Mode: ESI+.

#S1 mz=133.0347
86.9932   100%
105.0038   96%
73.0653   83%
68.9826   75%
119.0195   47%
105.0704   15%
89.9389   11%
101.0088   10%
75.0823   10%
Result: Probably not a sample metabolite as such: magnesium adduct ion, MgC3H9O4+. The spectrum may be mixed. It comes off at 7.8 min. Energy setting: 35.

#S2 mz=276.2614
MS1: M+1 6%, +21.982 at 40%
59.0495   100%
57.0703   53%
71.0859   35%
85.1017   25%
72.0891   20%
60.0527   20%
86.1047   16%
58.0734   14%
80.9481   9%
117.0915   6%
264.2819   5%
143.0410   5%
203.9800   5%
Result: Likely formula C16H34O3 ([M+H]+, ion C16H35O3+). What was isolated is the M+1 isotope of that ion. It comes off at 7.8 min. Energy setting: 35.

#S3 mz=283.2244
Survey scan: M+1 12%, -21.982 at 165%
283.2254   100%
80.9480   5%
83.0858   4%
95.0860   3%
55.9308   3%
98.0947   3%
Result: The ion is C15H32NaO3+. This ion alone may not settle the call. It comes off at 7.8 min. Energy setting: 35.

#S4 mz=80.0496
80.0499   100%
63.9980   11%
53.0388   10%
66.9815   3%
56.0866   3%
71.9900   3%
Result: Ion formula probably C5H6N+. It comes off at 7.7 min. Energy setting: 35.

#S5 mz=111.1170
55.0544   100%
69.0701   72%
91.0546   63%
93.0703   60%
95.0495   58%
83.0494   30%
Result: The ion is C8H15+. The spectrum may be mixed. It comes off at 7.8 min. Energy setting: 35.

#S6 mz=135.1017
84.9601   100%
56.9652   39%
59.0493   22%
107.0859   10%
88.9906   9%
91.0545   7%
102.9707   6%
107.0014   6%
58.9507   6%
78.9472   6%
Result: Ion formula probably C6H15O3+. Some main peaks are unassigned, so the spectrum may be mixed. The spectrum may be mixed. It comes off at 7.8 min. Energy setting: 35.

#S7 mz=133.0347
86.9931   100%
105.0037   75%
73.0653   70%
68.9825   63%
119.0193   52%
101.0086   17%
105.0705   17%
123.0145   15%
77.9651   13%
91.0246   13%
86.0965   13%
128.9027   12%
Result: Probably not a sample metabolite as such: magnesium adduct ion, MgC3H9O4+. The spectrum may be mixed. It comes off at 7.7 min. Energy setting: 35.

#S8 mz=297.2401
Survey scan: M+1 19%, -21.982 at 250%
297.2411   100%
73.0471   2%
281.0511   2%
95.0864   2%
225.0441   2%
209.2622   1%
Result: Likely siloxane background ion. A better scan would help confirm this. It comes off at 7.8 min. Energy setting: 35.

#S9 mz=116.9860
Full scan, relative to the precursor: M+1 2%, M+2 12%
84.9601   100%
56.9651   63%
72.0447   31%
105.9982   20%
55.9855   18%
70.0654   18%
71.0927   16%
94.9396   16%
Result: Likely inorganic or metal-containing ion. A better scan would help confirm this. It comes off at 7.8 min. Energy setting: 35.

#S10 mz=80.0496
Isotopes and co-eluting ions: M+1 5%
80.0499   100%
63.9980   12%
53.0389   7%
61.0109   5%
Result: Ion formula probably C5H6N+. It comes off at 7.8 min. Energy setting: 35.

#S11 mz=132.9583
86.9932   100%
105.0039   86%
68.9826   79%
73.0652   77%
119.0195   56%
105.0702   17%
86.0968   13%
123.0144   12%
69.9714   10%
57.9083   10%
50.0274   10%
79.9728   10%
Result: No confident match or formula. The spectrum may be mixed. It comes off at 7.8 min. Energy setting: 35.

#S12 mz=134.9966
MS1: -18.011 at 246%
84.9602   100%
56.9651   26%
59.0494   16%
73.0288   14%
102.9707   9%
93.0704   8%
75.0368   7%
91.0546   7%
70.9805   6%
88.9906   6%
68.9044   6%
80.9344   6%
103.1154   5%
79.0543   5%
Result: Probably not a sample metabolite as such: calcium adduct ion, CaC2H7O4+. It comes off at 7.7 min. Energy setting: 35.

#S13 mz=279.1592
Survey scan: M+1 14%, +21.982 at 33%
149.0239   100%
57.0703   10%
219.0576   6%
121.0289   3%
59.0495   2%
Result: Likely Dibutyl phthalate, CCCCOC(=O)c1ccccc1C(=O)OCCCC or a close isomer (C16H22O4, [M+H]+). It comes off at 7.8 min. Energy setting: 35.
Ranked candidates for C16H22O4 [M+H]+: 0.82 Dibutyl phthalate, CCCCOC(=O)c1ccccc1C(=O)OCCCC; 0.06 Diisobutyl phthalate, CC(C)COC(=O)c1ccccc1C(=O)OCC(C)C; 0.12 something else
Annotated peaks: 57.0703 C4H9+; 149.0239 C8H5O3+

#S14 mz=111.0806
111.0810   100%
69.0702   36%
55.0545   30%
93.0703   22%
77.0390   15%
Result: The ion is C7H11O+. The spectrum may be mixed. It comes off at 7.7 min. Energy setting: 35.
Ranked candidates: 0.30 5-propyloxolan-2-one, CCCC1CCC(=O)O1 as [M+H-H2O]+; 0.11 cyclohepta-1,6-dien-1-ol, OC1=CCCCC=C1 as [M+H]+; 0.05 2,5-dimethylcyclopenta-1,4-dien-1-ol, CC1=CCC(C)=C1O as [M+H]+; 0.03 3-ethenylpent-3-en-2-one, C=CC(=CC)C(C)=O as [M+H]+; 0.51 something else
Annotated peaks: 55.0545 C4H7+ (loss of C3H4O); 69.0702 C5H9+ (loss of C2H2O); 77.0390 C6H5+ (loss of CH6O); 93.0703 C7H9+ (loss of H2O); 111.0810 C7H11O+ precursor

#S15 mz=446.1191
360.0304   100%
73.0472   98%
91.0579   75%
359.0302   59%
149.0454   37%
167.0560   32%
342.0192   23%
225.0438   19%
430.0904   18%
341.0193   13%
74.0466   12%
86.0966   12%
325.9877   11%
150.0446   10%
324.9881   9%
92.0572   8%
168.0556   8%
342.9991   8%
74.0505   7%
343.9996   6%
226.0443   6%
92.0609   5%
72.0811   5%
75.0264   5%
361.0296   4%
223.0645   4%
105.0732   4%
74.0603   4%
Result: Likely siloxane background ion. It comes off at 7.8 min. Energy setting: 35.

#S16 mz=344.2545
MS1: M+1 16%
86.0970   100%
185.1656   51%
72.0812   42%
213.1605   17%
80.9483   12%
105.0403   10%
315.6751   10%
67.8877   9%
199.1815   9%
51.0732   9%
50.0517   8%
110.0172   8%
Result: Tentatively Val-Leu-Ile, CCC(C)C(NC(=O)C(CC(C)C)NC(=O)C(N)C(C)C)C(=O)O or a related isomer (C17H33N3O4, [M+H]+). It comes off at 7.7 min. Energy setting: 35.
Ranked candidates for C17H33N3O4 [M+H]+: 0.06 Val-Ile-Ile, CCC(C)C(NC(=O)C(NC(=O)C(N)C(C)C)C(C)CC)C(=O)O; 0.04 Val-Ile-Leu, CCC(C)C(NC(=O)C(N)C(C)C)C(=O)NC(CC(C)C)C(=O)O; 0.03 Val-Leu-Ile, CCC(C)C(NC(=O)C(CC(C)C)NC(=O)C(N)C(C)C)C(=O)O; 0.87 something else
Annotated peaks: 72.0812 C4H10N+; 86.0970 C5H12N+; 185.1656 C10H21N2O+; 199.1815 C11H23N2O+; 213.1605 C11H21N2O2+

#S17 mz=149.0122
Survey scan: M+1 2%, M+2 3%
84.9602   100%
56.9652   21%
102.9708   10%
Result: Probably not a sample metabolite as such: calcium adduct ion, CaC3H9O4+. It comes off at 7.8 min. Energy setting: 35.

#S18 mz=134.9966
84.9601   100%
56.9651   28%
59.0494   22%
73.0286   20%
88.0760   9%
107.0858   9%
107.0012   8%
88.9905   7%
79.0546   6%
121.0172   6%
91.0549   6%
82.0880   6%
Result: Likely metal adduct ion. The spectrum may be mixed. It comes off at 7.8 min. Energy setting: 35.

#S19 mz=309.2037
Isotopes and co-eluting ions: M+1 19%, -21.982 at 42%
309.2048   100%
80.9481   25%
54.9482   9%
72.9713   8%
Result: The ion is C16H30NaO4+. This ion alone may not settle the call. It comes off at 7.8 min. Energy setting: 35.

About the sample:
Organism or sample type: Vibrio cholerae
Acquired on: Thermo Fusion Orbitrap
Method: rp pos
Strain: N16961 background
Material: bacterial cells
This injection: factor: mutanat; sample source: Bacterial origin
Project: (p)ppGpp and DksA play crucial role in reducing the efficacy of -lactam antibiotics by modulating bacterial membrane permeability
